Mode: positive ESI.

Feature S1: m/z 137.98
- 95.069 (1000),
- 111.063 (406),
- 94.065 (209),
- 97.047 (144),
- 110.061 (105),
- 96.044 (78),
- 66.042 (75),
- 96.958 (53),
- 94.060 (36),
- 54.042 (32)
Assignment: No confident formula. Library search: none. tR 1324 s.

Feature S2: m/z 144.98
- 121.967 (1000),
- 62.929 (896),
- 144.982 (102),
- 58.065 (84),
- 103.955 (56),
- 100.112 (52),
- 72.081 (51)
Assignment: Likely inorganic or metal-containing ion. Estimated probability 0.80. tR 1314 s.

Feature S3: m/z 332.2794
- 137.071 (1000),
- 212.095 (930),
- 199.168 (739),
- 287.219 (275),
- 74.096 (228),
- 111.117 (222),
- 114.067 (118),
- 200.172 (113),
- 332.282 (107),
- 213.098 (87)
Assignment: Low-mass fragments fit 111.117 C8H15+, 74.096 C4H12N+. No confident formula. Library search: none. tR 1325 s.

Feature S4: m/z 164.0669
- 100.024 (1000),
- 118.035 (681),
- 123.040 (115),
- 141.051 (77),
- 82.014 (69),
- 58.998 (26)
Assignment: Probably not a sample metabolite as such: magnesium adduct ion, MgC6H10N3O+. Estimated probability 0.56. tR 1321 s.

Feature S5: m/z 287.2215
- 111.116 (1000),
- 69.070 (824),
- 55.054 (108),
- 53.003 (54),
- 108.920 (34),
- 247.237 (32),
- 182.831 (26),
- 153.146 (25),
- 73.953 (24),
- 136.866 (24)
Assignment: Low-mass fragments fit 111.116 C8H15+, 69.070 C5H9+, 55.054 C4H7+. No confident formula. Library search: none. tR 1313 s.

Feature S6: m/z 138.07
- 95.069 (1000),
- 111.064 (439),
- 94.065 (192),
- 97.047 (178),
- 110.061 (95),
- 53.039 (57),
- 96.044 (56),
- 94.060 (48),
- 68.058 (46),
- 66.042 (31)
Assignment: No confident formula. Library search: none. tR 1314 s.

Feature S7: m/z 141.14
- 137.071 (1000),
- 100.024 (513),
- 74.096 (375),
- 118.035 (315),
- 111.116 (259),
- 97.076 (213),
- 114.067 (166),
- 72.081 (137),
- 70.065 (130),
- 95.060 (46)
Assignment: Low-mass fragments fit 97.076 C5H9N2+, 74.096 C4H12N+, 72.081 C4H10N+, 70.065 C4H8N+. No confident formula. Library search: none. tR 1331 s.

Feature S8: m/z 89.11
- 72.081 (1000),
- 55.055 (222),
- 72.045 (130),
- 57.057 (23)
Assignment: No confident formula. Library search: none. tR 1313 s.

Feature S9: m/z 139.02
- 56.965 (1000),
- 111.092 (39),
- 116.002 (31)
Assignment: Likely inorganic or metal-containing ion. This scan alone may not settle the call. Estimated probability 0.78. tR 1311 s.

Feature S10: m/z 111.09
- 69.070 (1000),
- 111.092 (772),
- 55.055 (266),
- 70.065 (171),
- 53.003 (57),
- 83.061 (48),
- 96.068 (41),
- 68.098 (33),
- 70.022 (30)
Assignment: Low-mass fragments fit 70.065 C4H8N+, 69.070 C5H9+. Often a marker: 70.065 (proline immonium); isomers are possible. No confident formula. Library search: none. tR 1311 s.

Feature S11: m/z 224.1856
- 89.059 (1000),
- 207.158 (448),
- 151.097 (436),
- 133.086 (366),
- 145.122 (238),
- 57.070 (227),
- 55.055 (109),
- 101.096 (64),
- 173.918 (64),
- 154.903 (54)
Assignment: No confident formula. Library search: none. tR 1327 s.

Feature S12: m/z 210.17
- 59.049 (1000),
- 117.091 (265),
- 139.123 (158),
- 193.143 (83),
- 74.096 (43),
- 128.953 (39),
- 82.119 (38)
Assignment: Low-mass fragments fit 139.123 C8H15N2+. No confident formula. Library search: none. tR 1308 s.

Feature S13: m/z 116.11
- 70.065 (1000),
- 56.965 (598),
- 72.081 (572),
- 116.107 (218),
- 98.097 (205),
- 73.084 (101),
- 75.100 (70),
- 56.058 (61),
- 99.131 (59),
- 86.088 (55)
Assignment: No confident formula. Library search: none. tR 1331 s.

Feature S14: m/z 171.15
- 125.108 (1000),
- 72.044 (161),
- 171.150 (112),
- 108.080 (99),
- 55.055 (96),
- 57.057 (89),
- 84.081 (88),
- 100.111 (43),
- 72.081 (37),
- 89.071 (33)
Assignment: Low-mass fragments fit 125.108 C7H13N2+, 84.081 C5H10N+, 72.044 C3H6NO+, 55.055 C4H7+. No confident formula. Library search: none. tR 1310 s.

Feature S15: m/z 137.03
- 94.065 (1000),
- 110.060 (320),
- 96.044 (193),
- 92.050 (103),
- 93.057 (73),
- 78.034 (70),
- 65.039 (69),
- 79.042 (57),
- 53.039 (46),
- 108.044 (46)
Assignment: Low-mass fragments fit 92.050 C6H6N+, 78.034 C5H4N+, 65.039 C5H5+. No confident formula. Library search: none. tR 1308 s.

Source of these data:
Sample origin: Homo sapiens
MS platform: Q Exactive
Study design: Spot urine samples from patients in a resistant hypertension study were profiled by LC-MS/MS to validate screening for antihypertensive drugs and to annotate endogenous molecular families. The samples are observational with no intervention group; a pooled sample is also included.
Sample: smoking: NonSmoker; method: pHILIC, Q Exactive, positive mode MS/MS; material: urine; extract: chloroform/methanol/water (1:3:1); clinical group: resistant hypertension patients
Dataset: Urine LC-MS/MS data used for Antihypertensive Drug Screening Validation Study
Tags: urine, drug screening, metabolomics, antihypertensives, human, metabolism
